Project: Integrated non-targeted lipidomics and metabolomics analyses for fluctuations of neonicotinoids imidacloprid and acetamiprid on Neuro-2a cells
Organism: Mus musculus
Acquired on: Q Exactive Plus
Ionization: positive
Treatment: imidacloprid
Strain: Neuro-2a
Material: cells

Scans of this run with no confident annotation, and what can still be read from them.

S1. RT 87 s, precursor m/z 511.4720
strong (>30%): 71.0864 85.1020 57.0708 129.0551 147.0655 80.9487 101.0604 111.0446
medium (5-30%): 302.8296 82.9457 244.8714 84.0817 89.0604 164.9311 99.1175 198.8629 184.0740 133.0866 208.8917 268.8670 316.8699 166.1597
Small ions: 166.1597 C11H20N+, 133.0866 C6H13O3+, 111.0446 C6H7O2+, 101.0604 C5H9O2+, 99.1175 C7H15+, 89.0604 C4H9O2+, 85.1020 C6H13+, 84.0817 C5H10N+, 71.0864 C5H11+, 57.0708 C4H9+. Possible markers: 89.0604 (polyethylene glycol unit), 84.0817 (lysine or pipecolate immonium).

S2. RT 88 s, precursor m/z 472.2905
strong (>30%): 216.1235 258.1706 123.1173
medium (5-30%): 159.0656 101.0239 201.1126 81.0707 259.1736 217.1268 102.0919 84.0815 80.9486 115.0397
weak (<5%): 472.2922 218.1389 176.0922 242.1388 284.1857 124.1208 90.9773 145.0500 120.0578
Formula candidates: C24H42NO8+ 0.74. Assuming C24H42NO8+: main product ions: 284.1857 C15H26NO4+, 258.1706 C13H24NO4+, 242.1388 C12H20NO4+, 218.1389 C10H20NO4+, 216.1235 C10H18NO4+, 201.1126 C10H17O4+, 176.0922 C7H14NO4+, 159.0656 C7H11O4+, 115.0397 C5H7O3+, 101.0239 C4H5O3+, 81.0707 C6H9+.

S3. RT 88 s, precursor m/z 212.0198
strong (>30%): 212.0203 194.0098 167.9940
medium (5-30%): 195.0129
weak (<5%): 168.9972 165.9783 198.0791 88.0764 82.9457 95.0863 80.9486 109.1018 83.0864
[M+H]+ of C9H9NOS2, probably 2-(1,3-benzothiazol-2-ylsulfanyl)ethanol, OCCSc1nc2ccccc2s1. Class: Benzothiazoles. Estimated probability 0.78.
Annotated peaks: 212.0203 C9H10NOS2+ (precursor); 194.0098 C9H8NS2+ (loss of H2O); 167.9940 C7H6NS2+ (loss of C2H4O); 165.9783 C7H4NS2+ (loss of C2H6O)
Candidates for C9H9NOS2 [M+H]+, with the chance of each: 0.78 2-(1,3-benzothiazol-2-ylsulfanyl)ethanol, OCCSc1nc2ccccc2s1; 0.22 something else

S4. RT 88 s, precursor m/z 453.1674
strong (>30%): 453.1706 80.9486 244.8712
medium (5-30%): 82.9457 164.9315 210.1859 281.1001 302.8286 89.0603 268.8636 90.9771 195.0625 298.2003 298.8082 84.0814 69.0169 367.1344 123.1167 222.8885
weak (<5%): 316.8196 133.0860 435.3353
Small ions: 89.0603 C4H9O2+, 84.0814 C5H10N+. Possible markers: 89.0603 (polyethylene glycol unit).

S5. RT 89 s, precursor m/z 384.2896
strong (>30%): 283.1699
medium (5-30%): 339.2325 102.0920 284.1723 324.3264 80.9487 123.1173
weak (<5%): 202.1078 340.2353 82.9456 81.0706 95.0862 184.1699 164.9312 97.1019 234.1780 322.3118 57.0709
Composition C25H38NO2+; not identified further. Class: Benzene and substituted derivatives. This scan alone may not settle the call. Estimated probability 0.95.
Annotated peaks: 339.2325 C23H31O2+ (loss of C2H7N); 283.1699 C19H23O2+ (loss of C6H15N); 102.0920 C5H12NO+

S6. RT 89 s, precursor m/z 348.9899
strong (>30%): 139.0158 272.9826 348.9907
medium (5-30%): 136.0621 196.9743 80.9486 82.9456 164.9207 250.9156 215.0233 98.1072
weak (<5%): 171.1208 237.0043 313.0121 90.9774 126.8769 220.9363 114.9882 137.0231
Tentatively Tris(1-chloro-2-propyl)phosphate, CC(CCl)OP(=O)(OC(C)CCl)OC(C)CCl (C9H18Cl3O4P, [M+Na]+).

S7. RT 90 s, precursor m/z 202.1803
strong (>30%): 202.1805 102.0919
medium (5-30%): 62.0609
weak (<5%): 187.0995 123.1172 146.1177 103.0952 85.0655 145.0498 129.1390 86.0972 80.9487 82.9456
[M+H]+ of C11H23NO2, probably 4-Hydroxy-1-(2-hydroxyethyl)-2,2,6,6-tetramethylpiperidine, CC1(C)CC(O)CC(C)(C)N1CCO. Class: Piperidines. Estimated probability 0.77.
Annotated peaks: 202.1805 C11H24NO2+ (precursor); 146.1177 C7H16NO2+ (loss of C4H8); 102.0919 C5H12NO+ (loss of C6H12O); 85.0655 C5H9O+ (loss of C6H15NO); 62.0609 C2H8NO+ (loss of C9H16O)
Candidates for C11H23NO2 [M+H]+, with the chance of each: 0.77 4-Hydroxy-1-(2-hydroxyethyl)-2,2,6,6-tetramethylpiperidine, CC1(C)CC(O)CC(C)(C)N1CCO; 0.04 1-(2-hydroxyethyl)-2,2,5,6-tetramethylpiperidin-4-ol, CC1C(O)CC(C)(C)N(CCO)C1C; 0.04 1-(2-hydroxyethyl)-2,2,5,5-tetramethylpiperidin-4-ol, CC1(C)CN(CCO)C(C)(C)CC1O; 0.15 something else

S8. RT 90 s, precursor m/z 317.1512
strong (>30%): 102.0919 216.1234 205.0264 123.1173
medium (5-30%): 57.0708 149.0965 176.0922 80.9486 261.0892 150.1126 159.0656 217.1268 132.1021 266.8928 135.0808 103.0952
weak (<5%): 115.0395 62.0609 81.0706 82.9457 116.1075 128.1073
Formula candidates: C17H21N2O4+ 0.11. Mass differences fit C4H8 to 261.0892. Small ions: 150.1126 C6H16NO3+, 102.0919 C5H12NO+, 57.0708 C4H9+.

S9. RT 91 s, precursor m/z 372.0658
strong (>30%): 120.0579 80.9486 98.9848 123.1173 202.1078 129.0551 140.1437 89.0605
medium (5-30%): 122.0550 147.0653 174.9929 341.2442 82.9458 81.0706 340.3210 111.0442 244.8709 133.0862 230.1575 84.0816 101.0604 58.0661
Small ions: 140.1437 C9H18N+, 101.0604 C5H9O2+, 89.0605 C4H9O2+, 84.0816 C5H10N+, 81.0706 C6H9+, 58.0661 C3H8N+. Possible markers: 89.0605 (polyethylene glycol unit).

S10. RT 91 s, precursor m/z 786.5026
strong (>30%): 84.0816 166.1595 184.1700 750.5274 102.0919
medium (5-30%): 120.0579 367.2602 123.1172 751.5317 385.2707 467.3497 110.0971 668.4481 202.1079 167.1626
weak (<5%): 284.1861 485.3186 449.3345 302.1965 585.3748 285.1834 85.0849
Mass differences fit HCl to 750.5274. Small ions: 166.1595 C11H20N+, 110.0971 C7H12N+, 102.0919 C5H12NO+, 84.0816 C5H10N+. Possible markers: 84.0816 (lysine or pipecolate immonium).

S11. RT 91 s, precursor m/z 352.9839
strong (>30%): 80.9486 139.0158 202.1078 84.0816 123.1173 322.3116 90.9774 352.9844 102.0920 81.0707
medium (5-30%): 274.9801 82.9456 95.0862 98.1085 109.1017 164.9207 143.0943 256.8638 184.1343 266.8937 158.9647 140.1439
Reads as inorganic or metal-containing ion. This scan alone may not settle the call. Estimated probability 0.78.

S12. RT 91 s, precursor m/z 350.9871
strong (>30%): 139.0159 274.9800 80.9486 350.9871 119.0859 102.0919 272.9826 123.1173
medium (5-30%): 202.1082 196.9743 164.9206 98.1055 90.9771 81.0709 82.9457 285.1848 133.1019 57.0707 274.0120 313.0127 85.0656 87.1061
Ion formula probably C9H18Cl3NaO4P+. The selected precursor is its M+2 isotope peak.

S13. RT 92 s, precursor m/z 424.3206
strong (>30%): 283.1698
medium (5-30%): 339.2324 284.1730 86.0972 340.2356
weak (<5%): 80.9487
Formula candidates: C28H42NO2+ 0.63. Assuming C28H42NO2+: fragment formulas: 339.2324 C23H31O2+, 283.1698 C19H23O2+, 86.0972 C5H12N+.

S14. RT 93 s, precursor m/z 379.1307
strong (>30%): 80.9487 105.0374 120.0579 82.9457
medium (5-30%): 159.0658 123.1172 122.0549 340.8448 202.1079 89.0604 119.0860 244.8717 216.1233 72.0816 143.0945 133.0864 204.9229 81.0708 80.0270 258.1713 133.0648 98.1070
Composition C21H24KO4+; not identified further. Another ion of the same compound would help confirm this. Some main peaks are unassigned, so the spectrum may be mixed.

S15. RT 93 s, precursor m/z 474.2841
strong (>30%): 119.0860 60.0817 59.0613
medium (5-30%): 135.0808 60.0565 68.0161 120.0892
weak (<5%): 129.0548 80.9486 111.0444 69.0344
Small ions: 119.0860 C9H11+, 60.0817 C3H10N+, 59.0613 C2H7N2+.

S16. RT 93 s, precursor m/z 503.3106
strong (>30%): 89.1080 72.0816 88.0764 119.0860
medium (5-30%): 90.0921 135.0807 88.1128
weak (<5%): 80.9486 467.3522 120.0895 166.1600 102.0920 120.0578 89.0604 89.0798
Formula candidates: C28H43N2O6+ 0.10. Small ions: 119.0860 C9H11+, 90.0921 C4H12NO+, 89.1080 C4H13N2+, 88.1128 C5H14N+, 88.0764 C4H10NO+, 72.0816 C4H10N+.

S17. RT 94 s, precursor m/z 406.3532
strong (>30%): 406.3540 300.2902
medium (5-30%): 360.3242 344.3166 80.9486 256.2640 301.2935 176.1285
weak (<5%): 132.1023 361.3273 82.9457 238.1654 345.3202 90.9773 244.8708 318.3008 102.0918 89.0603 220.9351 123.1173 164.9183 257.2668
Ion formula probably C22H48NO5+. Class: Organonitrogen compounds. Estimated probability 0.87.
Annotated peaks: 406.3540 C22H48NO5+ (precursor); 344.3166 C20H42NO3+ (loss of C2H6O2); 318.3008 C18H40NO3+ (loss of C4H8O2); 300.2902 C18H38NO2+ (loss of C4H10O3); 256.2640 C16H34NO+ (loss of C6H14O4); 238.1654 C10H24NO5+ (loss of C12H24); 176.1285 C8H18NO3+; 132.1023 C6H14NO2+; 102.0918 C5H12NO+

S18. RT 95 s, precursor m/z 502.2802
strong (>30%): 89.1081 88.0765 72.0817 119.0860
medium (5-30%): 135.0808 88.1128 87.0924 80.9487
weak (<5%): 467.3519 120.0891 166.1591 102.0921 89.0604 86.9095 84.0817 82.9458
Small ions: 119.0860 C9H11+, 89.1081 C4H13N2+, 88.1128 C5H14N+, 88.0765 C4H10NO+, 87.0924 C4H11N2+, 72.0817 C4H10N+.

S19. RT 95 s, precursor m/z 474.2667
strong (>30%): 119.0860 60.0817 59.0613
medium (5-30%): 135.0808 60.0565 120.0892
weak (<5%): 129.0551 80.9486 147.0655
Small ions: 119.0860 C9H11+, 60.0817 C3H10N+, 59.0613 C2H7N2+.

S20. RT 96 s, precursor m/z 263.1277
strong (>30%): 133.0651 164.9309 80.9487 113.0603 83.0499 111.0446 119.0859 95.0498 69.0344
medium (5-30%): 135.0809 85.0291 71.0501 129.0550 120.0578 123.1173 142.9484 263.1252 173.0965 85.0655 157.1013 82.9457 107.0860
Ion formula probably C15H19O4+. Another ion of the same compound would help confirm this. Estimated probability 0.64.
Annotated peaks: 173.0965 C12H13O+ (loss of C3H6O3); 157.1013 C12H13+ (loss of C3H6O4); 135.0809 C9H11O+ (loss of C6H8O3); 133.0651 C9H9O+ (loss of C6H10O3); 129.0550 C6H9O3+ (loss of C9H10O); 120.0578 C8H8O+•; 119.0859 C9H11+ (loss of C6H8O4); 113.0603 C6H9O2+ (loss of C9H10O2); 111.0446 C6H7O2+ (loss of C9H12O2); 107.0860 C8H11+ (loss of C7H8O4); 95.0498 C6H7O+ (loss of C9H12O3); 85.0655 C5H9O+ (loss of C10H10O3); 85.0291 C4H5O2+ (loss of C11H14O2); 83.0499 C5H7O+ (loss of C10H12O3); 71.0501 C4H7O+ (loss of C11H12O3); 69.0344 C4H5O+ (loss of C11H14O3)

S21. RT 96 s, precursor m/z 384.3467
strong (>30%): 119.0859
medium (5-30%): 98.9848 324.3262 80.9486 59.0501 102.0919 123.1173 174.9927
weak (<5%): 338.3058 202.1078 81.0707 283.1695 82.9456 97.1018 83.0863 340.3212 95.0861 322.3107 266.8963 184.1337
Ion formula probably C23H46NO3+. This scan alone may not settle the call. Estimated probability 0.77.
Annotated peaks: 338.3058 C21H40NO2+ (loss of C2H6O); 324.3262 C21H42NO+ (loss of C2H4O2); 119.0859 C9H11+; 102.0919 C5H12NO+; 81.0707 C6H9+; 59.0501 C3H7O+

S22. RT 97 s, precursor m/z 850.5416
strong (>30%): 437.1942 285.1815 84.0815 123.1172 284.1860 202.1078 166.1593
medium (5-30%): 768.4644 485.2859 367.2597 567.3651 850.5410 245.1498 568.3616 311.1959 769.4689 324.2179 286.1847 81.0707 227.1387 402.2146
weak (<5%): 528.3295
Small ions: 166.1593 C11H20N+, 84.0815 C5H10N+, 81.0707 C6H9+. Possible markers: 84.0815 (lysine or pipecolate immonium).
